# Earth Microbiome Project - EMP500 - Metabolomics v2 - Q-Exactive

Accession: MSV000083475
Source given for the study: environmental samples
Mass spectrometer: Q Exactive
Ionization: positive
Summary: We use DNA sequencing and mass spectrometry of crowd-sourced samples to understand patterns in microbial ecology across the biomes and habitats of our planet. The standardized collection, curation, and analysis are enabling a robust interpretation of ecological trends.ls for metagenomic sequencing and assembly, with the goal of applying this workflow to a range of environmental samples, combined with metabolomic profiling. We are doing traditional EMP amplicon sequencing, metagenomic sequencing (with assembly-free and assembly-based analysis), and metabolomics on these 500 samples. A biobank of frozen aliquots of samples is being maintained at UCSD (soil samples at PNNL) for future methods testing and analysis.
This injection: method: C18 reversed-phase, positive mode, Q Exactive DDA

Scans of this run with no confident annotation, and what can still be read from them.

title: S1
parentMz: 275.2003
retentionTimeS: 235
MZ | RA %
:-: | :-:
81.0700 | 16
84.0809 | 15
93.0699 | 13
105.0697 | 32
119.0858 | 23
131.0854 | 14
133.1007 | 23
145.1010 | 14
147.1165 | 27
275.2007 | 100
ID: Fragments with one fitting formula: 147.1165 C11H15+, 145.1010 C11H13+, 133.1007 C10H13+, 131.0854 C10H11+, 119.0858 C9H11+, 105.0697 C8H9+, 93.0699 C7H9+, 84.0809 C5H10N+, 81.0700 C6H9+.

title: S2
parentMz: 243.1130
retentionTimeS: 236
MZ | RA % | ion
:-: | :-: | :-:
84.0809 | 14 | C5H10N+
86.0964 | 31 | 
105.0696 | 17 | C8H9+
144.0807 | 98 | C10H10N+ loss of C4H5NO2
170.0962 | 21 | C12H12N+ loss of C2H3NO2
198.2209 | 8 | 
214.1591 | 23 | 
225.1024 | 44 | C14H13N2O+ loss of H2O
226.1589 | 100 | 
243.1123 | 47 | C14H15N2O2+ (precursor)
ID: Ion formula probably C14H15N2O2+.

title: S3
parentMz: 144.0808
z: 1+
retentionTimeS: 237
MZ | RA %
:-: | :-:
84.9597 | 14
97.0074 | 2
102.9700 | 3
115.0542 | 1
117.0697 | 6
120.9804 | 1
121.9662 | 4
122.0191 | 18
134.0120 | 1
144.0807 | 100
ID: Ion formula probably C10H10N+. The call may need more than this one scan.

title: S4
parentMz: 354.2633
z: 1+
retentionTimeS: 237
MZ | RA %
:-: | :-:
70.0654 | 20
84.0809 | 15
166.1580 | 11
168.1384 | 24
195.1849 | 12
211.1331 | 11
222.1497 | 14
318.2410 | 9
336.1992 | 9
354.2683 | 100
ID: Formula candidates: C20H36NO4+, score 0.91. The first would be C20H35NO4 as [M+H]+. Under C20H36NO4+: fragment formulas: 222.1497 C13H20NO2+, 211.1331 C12H19O3+, 168.1384 C10H18NO+, 166.1580 C11H20N+, 84.0809 C5H10N+, 70.0654 C4H8N+.

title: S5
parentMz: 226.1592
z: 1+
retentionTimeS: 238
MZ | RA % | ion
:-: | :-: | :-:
57.0703 | 37 | C4H9+
74.0966 | 17 | C4H12N+
124.1119 | 37 | C8H14N+
156.0808 | 15 | C11H10N+ loss of C5H10
168.0806 | 14 | C12H10N+ loss of C4H10
169.0885 | 17 | C12H11N+•
170.0964 | 28 | C12H12N+ loss of C4H8
170.1177 | 77 | 
184.1119 | 14 | C13H14N+ loss of C3H6
226.1593 | 100 | C16H20N+ (precursor)
ID: Ion formula probably C16H20N+. This ion alone may not settle the call.

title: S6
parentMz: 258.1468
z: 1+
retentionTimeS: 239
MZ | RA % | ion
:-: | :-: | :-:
60.0448 | 31 | C2H6NO+
69.0702 | 27 | C5H9+
83.0857 | 8 | C6H11+
88.0393 | 19 | C3H6NO2+
106.0498 | 100 | 
115.1226 | 9 | 
130.0651 | 9 | C9H8N+
135.1167 | 18 | C10H15+
144.0809 | 18 | C10H10N+
258.1464 | 75 | C14H21NNaO2+ (precursor)
ID: Ion formula probably C14H21NNaO2+. This ion alone may not settle the call.

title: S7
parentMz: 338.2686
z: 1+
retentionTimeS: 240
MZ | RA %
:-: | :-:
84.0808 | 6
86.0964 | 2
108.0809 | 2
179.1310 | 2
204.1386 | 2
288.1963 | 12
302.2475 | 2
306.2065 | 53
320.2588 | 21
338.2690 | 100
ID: Ion formula C20H36NO3+; adduct and structure open.

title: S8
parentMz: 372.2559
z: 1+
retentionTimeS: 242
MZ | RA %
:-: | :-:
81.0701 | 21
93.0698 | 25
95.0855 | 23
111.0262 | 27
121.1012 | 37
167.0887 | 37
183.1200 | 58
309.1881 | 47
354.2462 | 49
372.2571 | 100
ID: Formula candidates: C20H38NO3S+, score 0.90. The first would be C20H37NO3S as [M+H]+. Under C20H38NO3S+: fragment formulas: 354.2462 C20H36NO2S+, 309.1881 C18H29O2S+, 183.1200 C11H19S+, 167.0887 C10H15S+, 121.1012 C9H13+, 111.0262 C6H7S+, 95.0855 C7H11+, 93.0698 C7H9+, 81.0701 C6H9+. Losses from the precursor: H2O to 354.2462.

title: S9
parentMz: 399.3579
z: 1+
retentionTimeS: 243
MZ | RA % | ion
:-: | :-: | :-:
84.0808 | 90 | C5H10N+
86.0965 | 64 | C5H12N+
103.1229 | 6 | C5H15N2+
196.2058 | 91 | C13H26N+
210.2213 | 5 | C14H28N+
213.2323 | 100 | C13H29N2+
254.2103 | 10 | 
271.2382 | 9 | C15H31N2O2+
335.2690 | 6 | 
399.3575 | 30 | C23H47N2O3+ (precursor)
ID: Ion formula probably C23H47N2O3+. A better scan would help confirm this.

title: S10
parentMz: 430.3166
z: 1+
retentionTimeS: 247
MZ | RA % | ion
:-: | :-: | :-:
56.0500 | 15 | C3H6N+
97.1012 | 4 | C7H13+
100.0756 | 100 | C5H10NO+
101.0597 | 35 | C5H9O2+
118.0862 | 80 | C5H12NO2+
277.2160 | 20 | 
295.2267 | 5 | C18H31O3+
394.2950 | 8 | C23H40NO4+ loss of 2 H2O
412.3050 | 13 | C23H42NO5+ loss of H2O
430.3108 | 8 | 
ID: Ion formula probably C23H44NO6+. A better scan would help confirm this.

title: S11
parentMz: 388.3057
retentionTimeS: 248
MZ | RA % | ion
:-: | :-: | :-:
60.0449 | 6 | C2H6NO+
72.0812 | 6 | C4H10N+
84.0810 | 3 | 
102.0913 | 100 | C5H12NO+
172.1692 | 3 | 
202.1800 | 67 | C11H24NO2+
388.3048 | 29 | C21H42NO5+ (precursor)
ID: Ion formula C21H42NO5+; adduct and structure open. A better scan would help confirm this.

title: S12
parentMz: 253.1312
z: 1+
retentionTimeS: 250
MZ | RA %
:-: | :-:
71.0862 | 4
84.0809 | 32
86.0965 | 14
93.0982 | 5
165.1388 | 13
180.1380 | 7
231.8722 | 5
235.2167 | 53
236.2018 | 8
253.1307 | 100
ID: Fragments with one fitting formula: 165.1388 C10H17N2+, 86.0965 C5H12N+, 84.0809 C5H10N+.

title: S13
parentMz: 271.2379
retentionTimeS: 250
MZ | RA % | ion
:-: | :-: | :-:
84.0808 | 21 | C5H10N+
105.0698 | 21 | C8H9+
106.0732 | 16 | 
121.0647 | 100 | C8H9O+
122.0680 | 85 | 
130.0651 | 10 | 
130.0862 | 9 | C6H12NO2+
138.0912 | 28 | C8H12NO+
139.0947 | 25 | 
271.2386 | 14 | C15H31N2O2+ (precursor)
ID: Ion C15H31N2O2+, likely [M+H]+ of C15H30N2O2; structure open. A better scan would help confirm this.
Ranked candidates for C15H30N2O2 [M+H]+: N-[5-(pentanoylamino)pentyl]pentanamide, CCCCC(=O)NCCCCCNC(=O)CCCC 0.33 | 3-methyl-N-[5-(3-methylbutanoylamino)pentyl]butanamide, CC(C)CC(=O)NCCCCCNC(=O)CC(C)C 0.12 | other 0.55

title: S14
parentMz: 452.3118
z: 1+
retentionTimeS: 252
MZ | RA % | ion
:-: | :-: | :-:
83.0854 | 6 | C6H11+
84.0810 | 9 | C5H10N+
86.0967 | 10 | C5H12N+
110.0713 | 43 | C5H8N3+
139.1122 | 8 | C9H15O+
156.0768 | 31 | C6H10N3O2+
173.1171 | 7 | C9H17O3+
403.9819 | 6 | 
406.3047 | 19 | 
452.3130 | 100 | C24H42N3O5+ (precursor)
ID: Ion formula probably C24H42N3O5+.
Ranked candidates for C24H41N3O5 [M+H]+: O=C(O)CCCCCCCCCCCCCCCCC(=O)NC(Cc1cnc[nH]1)C(=O)O (in silico) 0.21 | other 0.79

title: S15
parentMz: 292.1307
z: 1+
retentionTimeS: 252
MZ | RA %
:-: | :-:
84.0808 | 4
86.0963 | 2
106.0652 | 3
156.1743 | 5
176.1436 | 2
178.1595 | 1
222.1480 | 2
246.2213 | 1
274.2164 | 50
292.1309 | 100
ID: Ion formula C17H19NNaO2+; adduct and structure open. This ion alone may not settle the call.
